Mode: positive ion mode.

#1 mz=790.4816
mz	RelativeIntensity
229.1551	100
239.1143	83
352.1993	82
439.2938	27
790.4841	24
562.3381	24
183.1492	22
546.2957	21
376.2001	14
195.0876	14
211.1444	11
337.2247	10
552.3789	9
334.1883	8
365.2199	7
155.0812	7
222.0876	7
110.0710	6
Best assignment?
Fragments with one fitting formula: 155.0812 C7H11N2O2+, 110.0710 C5H8N3+. Formula: undetermined. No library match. Elutes at 290 s.

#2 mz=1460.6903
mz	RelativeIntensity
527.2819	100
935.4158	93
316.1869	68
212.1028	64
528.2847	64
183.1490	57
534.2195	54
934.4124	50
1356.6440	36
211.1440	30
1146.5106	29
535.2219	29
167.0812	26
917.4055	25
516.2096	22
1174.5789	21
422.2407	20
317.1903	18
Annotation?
Fragments with one fitting formula: 167.0812 C8H11N2O2+. Formula: undetermined. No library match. Elutes at 290 s.

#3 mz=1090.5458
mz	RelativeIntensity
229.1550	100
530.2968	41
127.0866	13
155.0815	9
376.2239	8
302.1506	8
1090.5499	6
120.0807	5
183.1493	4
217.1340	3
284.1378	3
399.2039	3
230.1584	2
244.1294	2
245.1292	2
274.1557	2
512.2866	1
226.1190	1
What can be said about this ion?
Fragments with one fitting formula: 155.0815 C7H11N2O2+, 127.0866 C6H11N2O+, 120.0807 C8H10N+. Formula: undetermined. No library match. Elutes at 292 s.

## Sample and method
Organism: Escherichia coli
Acquired on: Orbitrap ID-X
Study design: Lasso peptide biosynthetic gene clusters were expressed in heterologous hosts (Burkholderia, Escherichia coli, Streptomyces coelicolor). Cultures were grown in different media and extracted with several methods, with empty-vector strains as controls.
Sample: method: Orbitrap ID-X LC-MS/MS; medium: LB; extract: XAD resin
Data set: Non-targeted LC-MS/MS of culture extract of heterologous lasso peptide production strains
